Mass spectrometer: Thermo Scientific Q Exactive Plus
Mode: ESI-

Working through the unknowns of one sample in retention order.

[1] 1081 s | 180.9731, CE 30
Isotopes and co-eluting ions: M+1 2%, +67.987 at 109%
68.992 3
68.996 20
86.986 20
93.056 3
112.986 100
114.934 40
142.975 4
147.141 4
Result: Reads as inorganic or metal-containing ion.

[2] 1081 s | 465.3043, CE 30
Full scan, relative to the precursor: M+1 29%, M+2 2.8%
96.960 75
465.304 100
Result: [M-H]- of C27H46O4S; probably cholesterol sulfate, CC(C)CCCC(C)C1CCC2C3CC=C4CC(OS(=O)(=O)O)CCC4(C)C3CCC12C or a near isomer. Likely class: Steroids and steroid derivatives.
Annotated peaks: 96.960 HO4S-; 465.304 precursor
Ranked candidates for C27H46O4S [M-H]-: cholesterol sulfate, CC(C)CCCC(C)C1CCC2C3CC=C4CC(OS(=O)(=O)O)CCC4(C)C3CCC12C, p=0.48; CC(CCC(C)(C)C)C1CCC2C3CC=C4CC(OS(=O)(=O)O)CCC4(C)C3CCC12C, p=0.06; CC(C)CCCC(C)C1CC2C3CC=C4CC(OS(=O)(=O)O)CCC4(C)C3CCC2(C)C1, p=0.04; 5a-cholest-7-en-3b-ol sulfate, CC(C)CCCC(C)C1CCC2C3=CCC4CC(OS(=O)(=O)O)CCC4(C)C3CCC21C, p=0.04; none of these, p=0.38

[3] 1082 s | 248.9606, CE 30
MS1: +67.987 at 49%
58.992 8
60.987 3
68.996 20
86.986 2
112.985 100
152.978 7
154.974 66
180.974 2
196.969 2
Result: Reads as inorganic or metal-containing ion.

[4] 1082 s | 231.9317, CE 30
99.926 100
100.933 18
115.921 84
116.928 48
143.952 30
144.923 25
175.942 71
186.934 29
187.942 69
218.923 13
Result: Reads as inorganic or metal-containing ion.

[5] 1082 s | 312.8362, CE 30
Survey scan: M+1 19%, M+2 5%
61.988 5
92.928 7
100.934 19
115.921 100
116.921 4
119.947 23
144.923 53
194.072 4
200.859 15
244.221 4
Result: Reads as inorganic or metal-containing ion.

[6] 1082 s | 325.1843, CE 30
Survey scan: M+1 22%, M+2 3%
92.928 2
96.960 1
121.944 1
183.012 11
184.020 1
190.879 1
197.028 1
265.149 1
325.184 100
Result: C18H29O3S-; most likely C18H30O3S as [M-H]-. No structure assigned.
Annotated peaks: 183.012 C8H7O3S-; 184.020 C8H8O3S-•; 197.028 C9H9O3S-; 325.184 precursor
Ranked candidates for C18H30O3S [M-H]-: 4-dodecan-3-ylbenzenesulfonic acid, CCCCCCCCCC(CC)c1ccc(S(=O)(=O)O)cc1, p=0.14; 4-dodecan-2-ylbenzenesulfonic acid, CCCCCCCCCCC(C)c1ccc(S(=O)(=O)O)cc1, p=0.10; Dodecylbenzenesulfonic acid, CCCCCCCCCCCCc1ccc(S(=O)(=O)O)cc1, p=0.08; 4-dodecan-6-ylbenzenesulfonic acid, CCCCCCC(CCCCC)c1ccc(S(=O)(=O)O)cc1, p=0.06; 4-dodecan-5-ylbenzenesulfonic acid, CCCCCCCC(CCCC)c1ccc(S(=O)(=O)O)cc1, p=0.05; none of these, p=0.57

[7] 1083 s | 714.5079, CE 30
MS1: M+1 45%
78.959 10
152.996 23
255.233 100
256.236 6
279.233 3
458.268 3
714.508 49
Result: C39H73NO8P-; most likely C39H74NO8P as [M-H]-. No structure assigned.
Annotated peaks: 78.959 O3P-; 152.996 C3H6O5P-; 255.233 C16H31O2-; 714.508 precursor
Ranked candidates for C39H74NO8P [M-H]-: LNAPE 16:0/N-18:2, CCCCCC=CCC=CCCCCCCCC(=O)NCCOP(=O)(O)OCC(O)COC(=O)CCCCCCCCCCCCCCC, p=0.17; CCCC=CCC=CCCCCCCCC(=O)NCCOP(=O)(O)OCC(O)COC(=O)CCCCCCCCCCCCCCCCC, p=0.04; CCCCC=CCC=CCCCCCCCC(=O)NCCOP(=O)(O)OCC(O)COC(=O)CCCCCCCCCCCCCCCC, p=0.04; CCCCCCC=CCC=CCCCCCCCC(=O)NCCOP(=O)(O)OCC(O)COC(=O)CCCCCCCCCCCCCC, p=0.04; none of these, p=0.71

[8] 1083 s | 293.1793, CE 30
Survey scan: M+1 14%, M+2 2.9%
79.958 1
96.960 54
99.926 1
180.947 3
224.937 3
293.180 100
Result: Tentatively Myristyl sulfate, CCCCCCCCCCCCCCOS(=O)(=O)O or a related isomer (C14H30O4S, [M-H]-). A better scan would help confirm this.
Annotated peaks: 96.960 HO4S-; 293.180 precursor
Ranked candidates for C14H30O4S [M-H]-: sodium-tetradecyl-sulfate, CCCCC(CC)CCC(CC(C)C)OS(=O)(=O)O, p=0.30; Myristyl sulfate, CCCCCCCCCCCCCCOS(=O)(=O)O, p=0.14; 7-methyltridecyl hydrogen sulfate, CCCCCCC(C)CCCCCCOS(=O)(=O)O, p=0.07; tetradecan-3-yl hydrogen sulfate, CCCCCCCCCCCC(CC)OS(=O)(=O)O, p=0.03; none of these, p=0.46

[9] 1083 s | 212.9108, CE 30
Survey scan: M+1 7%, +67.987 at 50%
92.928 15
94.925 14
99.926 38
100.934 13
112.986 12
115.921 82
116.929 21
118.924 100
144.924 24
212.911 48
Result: Reads as inorganic or metal-containing ion.

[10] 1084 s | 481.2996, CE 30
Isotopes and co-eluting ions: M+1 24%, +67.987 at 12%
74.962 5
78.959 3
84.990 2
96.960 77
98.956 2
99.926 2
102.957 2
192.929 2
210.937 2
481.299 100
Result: C27H45O5S-; most likely C27H46O5S as [M-H]-. No structure assigned. A better scan would help confirm this.
Annotated peaks: 96.960 HO4S-; 481.299 precursor
Ranked candidates for C27H46O5S [M-H]-: larsucosterol, CC(CCCC(C)(C)O)C1CCC2C3CC=C4CC(OS(=O)(=O)O)CCC4(C)C3CCC12C, p=0.39; hydroxycholesterol 24-sulfate, CC(C)C(CCC(C)C1CCC2C3CC=C4CC(O)CCC4(C)C3CCC12C)OS(=O)(=O)O, p=0.08; hydroxycholesterol 3-sulfate, CC(C)C(O)CCC(C)C1CCC2C3CC=C4CC(OS(=O)(=O)O)CCC4(C)C3CCC12C, p=0.06; 26-hydroxycholesterol 3-sulfate, CC(CO)CCCC(C)C1CCC2C3CC=C4CC(OS(=O)(=O)O)CCC4(C)C3CCC12C, p=0.03; CC(C)CCCC(C)C1CCC2C3CC4OC45CC(OS(=O)(=O)O)CCC5(C)C3CCC12C, p=0.03; none of these, p=0.41

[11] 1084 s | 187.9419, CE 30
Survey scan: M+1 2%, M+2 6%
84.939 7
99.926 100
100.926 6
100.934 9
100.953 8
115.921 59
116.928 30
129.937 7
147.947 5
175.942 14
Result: Reads as inorganic or metal-containing ion.

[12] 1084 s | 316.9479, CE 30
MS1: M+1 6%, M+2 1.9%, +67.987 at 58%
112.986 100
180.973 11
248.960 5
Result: Likely salt cluster ion: C5HO6F6Na2-.

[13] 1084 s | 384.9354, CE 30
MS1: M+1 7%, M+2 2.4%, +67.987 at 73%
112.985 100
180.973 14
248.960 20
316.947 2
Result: Likely salt cluster ion: C6O6F9Na2-.

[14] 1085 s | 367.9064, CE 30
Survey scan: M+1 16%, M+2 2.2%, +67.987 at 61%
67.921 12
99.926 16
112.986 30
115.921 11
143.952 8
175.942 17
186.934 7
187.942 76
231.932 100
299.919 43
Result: Reads as inorganic or metal-containing ion.

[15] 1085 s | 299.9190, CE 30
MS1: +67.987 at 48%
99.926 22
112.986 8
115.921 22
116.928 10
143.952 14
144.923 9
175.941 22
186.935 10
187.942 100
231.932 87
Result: Reads as inorganic or metal-containing ion.

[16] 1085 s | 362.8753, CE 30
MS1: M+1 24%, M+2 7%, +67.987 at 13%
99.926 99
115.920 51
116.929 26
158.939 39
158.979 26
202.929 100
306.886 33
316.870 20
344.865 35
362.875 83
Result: Reads as inorganic or metal-containing ion.

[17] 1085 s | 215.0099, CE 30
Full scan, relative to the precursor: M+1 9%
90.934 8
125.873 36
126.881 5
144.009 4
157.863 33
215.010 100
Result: Reads as inorganic or metal-containing ion.

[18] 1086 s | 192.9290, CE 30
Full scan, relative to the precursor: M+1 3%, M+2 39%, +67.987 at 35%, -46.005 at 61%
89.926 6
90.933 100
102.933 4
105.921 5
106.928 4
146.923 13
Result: Reads as inorganic or metal-containing ion.

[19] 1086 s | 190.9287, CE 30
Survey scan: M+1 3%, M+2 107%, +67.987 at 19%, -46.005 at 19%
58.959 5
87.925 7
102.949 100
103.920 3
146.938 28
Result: Reads as inorganic or metal-containing ion.

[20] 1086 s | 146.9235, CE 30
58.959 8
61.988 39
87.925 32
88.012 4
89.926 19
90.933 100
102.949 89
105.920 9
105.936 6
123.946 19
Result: Reads as inorganic or metal-containing ion. The spectrum may be mixed.

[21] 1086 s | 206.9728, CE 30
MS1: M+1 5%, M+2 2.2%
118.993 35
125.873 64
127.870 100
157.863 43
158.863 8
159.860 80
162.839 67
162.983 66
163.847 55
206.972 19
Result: Reads as inorganic or metal-containing ion.

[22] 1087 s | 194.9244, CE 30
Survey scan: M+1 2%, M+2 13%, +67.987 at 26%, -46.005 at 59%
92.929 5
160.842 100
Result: Reads as inorganic or metal-containing ion.

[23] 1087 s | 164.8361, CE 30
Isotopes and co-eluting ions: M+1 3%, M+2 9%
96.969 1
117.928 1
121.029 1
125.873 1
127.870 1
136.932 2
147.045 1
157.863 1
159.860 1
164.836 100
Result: Reads as inorganic or metal-containing ion.

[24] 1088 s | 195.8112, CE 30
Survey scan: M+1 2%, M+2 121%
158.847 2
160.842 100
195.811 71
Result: Reads as inorganic or metal-containing ion.

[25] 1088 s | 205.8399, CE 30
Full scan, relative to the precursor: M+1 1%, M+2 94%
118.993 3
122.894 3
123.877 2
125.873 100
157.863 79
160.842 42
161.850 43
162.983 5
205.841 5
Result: Reads as inorganic or metal-containing ion.

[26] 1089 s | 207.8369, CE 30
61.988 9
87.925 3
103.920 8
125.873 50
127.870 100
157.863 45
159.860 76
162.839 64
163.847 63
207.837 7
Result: Reads as inorganic or metal-containing ion.

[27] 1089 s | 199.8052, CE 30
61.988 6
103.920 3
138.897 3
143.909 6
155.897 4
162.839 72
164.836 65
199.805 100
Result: Reads as inorganic or metal-containing ion. A better scan would help confirm this.

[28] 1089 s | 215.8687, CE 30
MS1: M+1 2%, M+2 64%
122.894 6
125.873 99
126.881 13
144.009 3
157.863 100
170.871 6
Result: Reads as inorganic or metal-containing ion.

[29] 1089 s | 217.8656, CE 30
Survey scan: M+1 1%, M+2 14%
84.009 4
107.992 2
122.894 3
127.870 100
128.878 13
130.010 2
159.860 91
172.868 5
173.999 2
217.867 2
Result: Reads as inorganic or metal-containing ion.

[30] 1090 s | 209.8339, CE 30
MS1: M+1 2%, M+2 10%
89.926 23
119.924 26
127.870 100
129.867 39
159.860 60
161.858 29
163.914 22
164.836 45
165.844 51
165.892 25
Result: Reads as inorganic or metal-containing ion.
